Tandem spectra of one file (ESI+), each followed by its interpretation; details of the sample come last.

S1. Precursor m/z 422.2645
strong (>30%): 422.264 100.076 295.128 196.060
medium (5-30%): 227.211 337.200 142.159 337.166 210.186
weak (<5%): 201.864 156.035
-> Ranked ion formulas (unconfirmed): C22H36N3O5+ (score 0.74, explains 83%). If right, neutral C22H35N3O5, [M+H]+. Under C22H36N3O5+: fragments: 337.200 C19H29O5+, 295.128 C14H19N2O5+, 227.211 C13H27N2O+, 210.186 C13H24NO+, 196.060 C9H10NO4+, 142.159 C9H20N+, 100.076 C5H10NO+. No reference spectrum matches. Eluted at 296 s.

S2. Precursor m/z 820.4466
strong (>30%): 204.086 [C8H14NO5+] 126.055 [C6H8NO2+] 336.128 [C13H22NO9+]
medium (5-30%): 168.065 [C8H10NO3+] 186.076 [C8H12NO4+] 138.055 [C7H8NO2+]
weak (<5%): 84.045 [C4H6NO+] 745.732 337.246 745.613 337.213 222.096 300.109 281.221 73.029 115.039 456.044 107.893 206.765 84.040 59.893
-> Ion formula probably C43H66NO14+. This ion alone may not settle the call. Estimated probability 0.55. Eluted at 309 s.

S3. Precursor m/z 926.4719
strong (>30%): 162.076 [C6H12NO4+] 294.118 [C11H20NO8+]
medium (5-30%): 426.160 [C16H28NO12+] 97.029 [C5H5O2+] 115.039 [C5H7O3+] 73.029 [C3H5O2+] 204.086 [C8H14NO5+]
weak (<5%): 276.106 126.055 [C6H8NO2+] 180.086 [C6H14NO5+] 211.060 [C10H11O5+] 465.297 440.175 483.310 133.050 308.133 258.096 144.065 85.029 69.034 404.387 96.045 746.922 129.054 218.036
-> Ion formula probably C44H73NNaO18+. This ion alone may not settle the call. Estimated probability 0.76. Eluted at 289 s.

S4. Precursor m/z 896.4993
strong (>30%): 162.076 [C6H12NO4+] 294.118 [C11H20NO8+]
medium (5-30%): 426.160 [C16H28NO12+] 115.039 [C5H7O3+] 97.029 [C5H5O2+] 435.325 [C30H43O2+] 276.107 [C11H18NO7+] 73.029 [C3H5O2+] 211.060 [C10H11O5+]
weak (<5%): 453.336 [C30H45O3+] 126.055 [C6H8NO2+] 144.065 258.097 204.086 84.045 133.049 229.070 180.086 85.029 69.034 72.045 96.045 336.129 247.081 471.346 187.148
-> Ion formula probably C46H74NO16+. Likely class: Prenol lipids. Estimated probability 0.84. Eluted at 309 s.

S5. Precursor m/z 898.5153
strong (>30%): 162.076 [C6H12NO4+] 294.118 [C11H20NO8+]
medium (5-30%): 426.160 [C16H28NO12+] 97.029 [C5H5O2+] 115.039 [C5H7O3+] 211.060 [C10H11O5+] 73.029 [C3H5O2+] 276.108 [C11H18NO7+]
weak (<5%): 409.348 437.342 204.086 69.034 673.044 103.911 123.161 137.885 63.985
-> Ion formula probably C46H76NO16+. Estimated probability 0.81. Eluted at 290 s.

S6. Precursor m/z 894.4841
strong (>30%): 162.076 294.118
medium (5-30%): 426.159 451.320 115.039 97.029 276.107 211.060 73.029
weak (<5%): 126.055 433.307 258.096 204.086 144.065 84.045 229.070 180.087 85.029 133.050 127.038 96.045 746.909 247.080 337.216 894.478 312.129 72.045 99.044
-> Fragments with one fitting formula: 115.039 C5H7O3+, 97.029 C5H5O2+, 73.029 C3H5O2+. No formula scored well. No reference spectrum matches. Eluted at 280 s.

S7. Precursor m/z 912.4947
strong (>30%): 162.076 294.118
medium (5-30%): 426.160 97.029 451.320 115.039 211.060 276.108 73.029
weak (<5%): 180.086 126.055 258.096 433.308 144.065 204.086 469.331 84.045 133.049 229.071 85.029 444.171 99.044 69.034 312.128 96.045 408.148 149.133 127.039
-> Fragments with one fitting formula: 115.039 C5H7O3+, 97.029 C5H5O2+, 73.029 C3H5O2+. No formula scored well. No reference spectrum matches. Eluted at 279 s.

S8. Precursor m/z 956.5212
strong (>30%): 204.086 [C8H14NO5+] 126.055 [C6H8NO2+]
medium (5-30%): 336.128 [C13H22NO9+] 222.097 [C8H16NO6+] 186.075 [C8H12NO4+] 468.171 [C18H30NO13+] 168.065 [C8H10NO3+] 138.055 [C7H8NO2+]
weak (<5%): 97.029 84.045 211.060 115.039 73.029 435.328 162.077 354.138 191.180 144.065 229.072 453.336 85.029 95.086 793.985 93.070 540.737 360.654 640.058 623.844
-> [M+H]+ of C48H77NO18; a weak lead is Prosapogenin 2, CC(=O)NC1C(OC2CCC3(C)C(CCC4(C)C3CC=C3C5CC(C)(C)C(O)CC5(C(=O)O)C(O)CC34C)C2(C)C)OC(COC2OCC(O)C(O)C2OC2OCC(O)C(O)C2O)C(O)C1O or something close to it. Estimated probability 0.52. Eluted at 300 s.
Ranked candidates for C48H77NO18 [M+H]+: Prosapogenin 2, CC(=O)NC1C(OC2CCC3(C)C(CCC4(C)C3CC=C3C5CC(C)(C)C(O)CC5(C(=O)O)C(O)CC34C)C2(C)C)OC(COC2OCC(O)C(O)C2OC2OCC(O)C(O)C2O)C(O)C1O: 35%; other: 65%

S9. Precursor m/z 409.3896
strong (>30%): 409.390 [C24H49N4O+ (precursor)]
medium (5-30%): 169.133 [C9H17N2O+] 100.076 [C5H10NO+] 171.149 [C9H19N2O+] 84.081 [C5H10N+] 335.305 [C21H39N2O+ (loss of C3H10N2)] 98.097 [C6H12N+] 129.138 [C7H17N2+] 112.112 [C7H14N+] 214.191 [C11H24N3O+] 196.206 [C13H26N+]
weak (<5%): 264.232 [C17H30NO+] 293.294 [C19H37N2+] 374.280 239.248 [C15H31N2+] 250.154 348.301 373.138 333.121 271.708 210.994
-> Ion C24H49N4O+, likely [M+H]+ of C24H48N4O; structure open. Estimated probability 0.89. Eluted at 274 s.
Ranked candidates for C24H48N4O [M+H]+: CCC=CCCCCCCCC1CC(=O)NCCCNCCCCNCCCN1 (in silico): 12%; other: 88%

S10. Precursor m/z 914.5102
strong (>30%): 162.076 [C6H12NO4+] 294.118 [C11H20NO8+]
medium (5-30%): 426.159 [C16H28NO12+] 97.029 [C5H5O2+] 115.039 [C5H7O3+] 211.061 [C10H11O5+] 435.324 [C30H43O2+] 276.107 [C11H18NO7+] 73.029 [C3H5O2+] 453.336 [C30H45O3+]
weak (<5%): 204.086 126.055 180.087 144.065 229.071 258.096 133.050 69.034 444.168 84.045 312.127 85.029 191.179 187.148 96.045 428.165 717.304 651.116
-> Ion formula probably C46H76NO17+. Estimated probability 0.51. Eluted at 270 s.

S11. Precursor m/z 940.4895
strong (>30%): 162.076 [C6H12NO4+]
medium (5-30%): 440.175 [C17H30NO12+] 308.133 [C12H22NO8+] 115.039 [C5H7O3+] 204.087 [C8H14NO5+] 225.076 [C11H13O5+] 294.119 [C11H20NO8+] 73.029 [C3H5O2+] 97.029 [C5H5O2+] 75.045 [C3H7O2+]
weak (<5%): 126.055 [C6H8NO2+] 483.311 [C30H43O5+] 465.301 144.066 129.055 85.029 180.087 111.044 84.045 290.122 83.050 133.049 746.962 147.065 69.034 72.045 243.085 321.385
-> Ion formula probably C47H74NO18+. This ion alone may not settle the call. Estimated probability 0.68. Eluted at 298 s.

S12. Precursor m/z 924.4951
strong (>30%): 162.076 [C6H12NO4+]
medium (5-30%): 440.175 [C17H30NO12+] 467.315 [C30H43O4+] 485.326 [C30H45O5+] 308.133 [C12H22NO8+] 225.076 [C11H13O5+] 180.086 [C6H14NO5+] 73.029 [C3H5O2+] 129.054 [C6H9O3+] 294.118 [C11H20NO8+] 97.029 [C5H5O2+]
weak (<5%): 75.044 [C3H7O2+] 115.039 126.055 290.123 380.179 352.943 144.066 129.083
-> Ion formula probably C47H74NO17+. This ion alone may not settle the call. Estimated probability 0.76. Eluted at 291 s.

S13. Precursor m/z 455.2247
strong (>30%): 455.224 [C21H36NaO9+ (precursor)]
medium (5-30%): 191.179 [C14H23+] 385.183 [C17H30NaO8+ (loss of C4H6O)] 203.179 [C15H23+] 201.164 [C15H21+]
weak (<5%): 437.342 189.163 [C14H21+] 119.085 [C9H11+] 247.169 [C16H23O2+] 409.344 109.101 [C8H13+] 163.148 [C12H19+] 217.195 [C16H25+] 149.132 [C11H17+] 233.153 [C15H21O2+] 175.148 [C13H19+] 219.174 [C15H23O+] 205.195 [C15H25+] 95.086 [C7H11+] 147.116 [C11H15+] 135.116 [C10H15+] 121.101 [C9H13+] 187.149 [C14H19+] 411.467 133.101 [C10H13+] 85.028 [C4H5O2+] 305.136 [C15H22NaO5+] 173.133 [C13H17+]
-> Ion formula probably C21H36NaO9+. This scan alone may not settle the call. Estimated probability 0.73. Eluted at 283 s.

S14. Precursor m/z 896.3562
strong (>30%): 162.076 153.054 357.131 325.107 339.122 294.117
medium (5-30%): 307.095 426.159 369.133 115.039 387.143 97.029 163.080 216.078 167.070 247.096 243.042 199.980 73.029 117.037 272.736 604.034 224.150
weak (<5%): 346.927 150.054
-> Fragments with one fitting formula: 153.054 C8H9O3+, 115.039 C5H7O3+, 97.029 C5H5O2+, 73.029 C3H5O2+. No formula scored well. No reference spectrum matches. Eluted at 279 s.

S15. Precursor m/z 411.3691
strong (>30%): 411.368 [C23H47N4O2+ (precursor)]
medium (5-30%): 242.186 [C12H24N3O2+] 171.149 [C9H19N2O+] 100.076 [C5H10NO+] 393.358 [C23H45N4O+ (loss of H2O)] 169.133 [C9H17N2O+]
weak (<5%): 98.097 [C6H12N+] 228.170 [C11H22N3O2+] 383.374 [C22H47N4O+ (loss of CO)] 214.191 [C11H24N3O+] 309.289 [C19H37N2O+] 84.081 [C5H10N+] 170.191 [C11H24N+] 224.174 143.117 [C7H15N2O+] 238.216 [C15H28NO+] 157.133 [C8H17N2O+] 295.274 [C18H35N2O+] 256.200 110.097 184.206 [C12H26N+] 303.335 396.094 370.404 263.869 112.113 [C7H14N+] 309.062 106.059
-> Ion formula probably C23H47N4O2+. Estimated probability 0.58. Eluted at 287 s.

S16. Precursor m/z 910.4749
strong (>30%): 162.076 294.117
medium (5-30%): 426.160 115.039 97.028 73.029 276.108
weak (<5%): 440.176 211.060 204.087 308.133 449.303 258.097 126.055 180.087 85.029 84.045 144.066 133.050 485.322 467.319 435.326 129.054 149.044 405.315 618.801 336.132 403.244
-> Fragments with one fitting formula: 115.039 C5H7O3+, 97.028 C5H5O2+, 73.029 C3H5O2+. No formula scored well. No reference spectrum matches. Eluted at 308 s.

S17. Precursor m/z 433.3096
strong (>30%): 433.310 [C30H41O2+ (precursor)] 337.216 [C23H29O2+ (loss of C7H12)]
medium (5-30%): 390.254 [C27H34O2+•] 389.319 [C29H41+ (loss of CO2)] 287.054 297.184 [C20H25O2+] 387.305 [C29H39+ (loss of CH2O2)] 253.195 [C19H25+] 391.263 [C27H35O2+ (loss of C3H6)] 135.117 [C10H15+] 95.086 [C7H11+] 363.231 [C25H31O2+ (loss of C5H10)] 107.086 [C8H11+] 187.148 [C14H19+] 267.211 [C20H27+] 161.133 [C12H17+] 121.101 [C9H13+] 199.147 [C15H19+] 374.296 [C28H38+•] 175.148 [C13H19+] 149.132 [C11H17+] 346.265 [C26H34+•] 123.117 [C9H15+] 119.086 [C9H11+] 213.163 [C16H21+] 323.201 [C22H27O2+] 251.179 [C19H23+] 177.164 [C13H21+]
-> Ion formula probably C30H41O2+. Estimated probability 0.85. Eluted at 301 s.

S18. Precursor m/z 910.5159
strong (>30%): 162.076 [C6H12NO4+]
medium (5-30%): 440.175 [C17H30NO12+] 308.134 [C12H22NO8+] 225.076 [C11H13O5+] 115.039 [C5H7O3+] 97.029 [C5H5O2+] 294.117 [C11H20NO8+] 453.336 [C30H45O3+] 73.029 [C3H5O2+]
weak (<5%): 435.327 [C30H43O2+] 290.126 180.087 [C6H14NO5+] 129.055 [C6H9O3+] 75.045 [C3H7O2+] 133.050 [C5H9O4+] 558.899 126.055 111.044 376.075 85.029
-> Ion formula probably C47H76NO16+. Estimated probability 0.51. Eluted at 290 s.

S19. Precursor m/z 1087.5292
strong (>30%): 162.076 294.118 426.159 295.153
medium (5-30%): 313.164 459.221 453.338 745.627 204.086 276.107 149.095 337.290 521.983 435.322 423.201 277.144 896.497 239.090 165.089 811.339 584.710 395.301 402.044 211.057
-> Composition C51H84NaO23+; not identified further. This ion alone may not settle the call. Some main peaks are unassigned, so the spectrum may be mixed. Eluted at 302 s.

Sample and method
Organism or sample type: Albizia julibrissin
MS platform: Orbitrap Fusion
Study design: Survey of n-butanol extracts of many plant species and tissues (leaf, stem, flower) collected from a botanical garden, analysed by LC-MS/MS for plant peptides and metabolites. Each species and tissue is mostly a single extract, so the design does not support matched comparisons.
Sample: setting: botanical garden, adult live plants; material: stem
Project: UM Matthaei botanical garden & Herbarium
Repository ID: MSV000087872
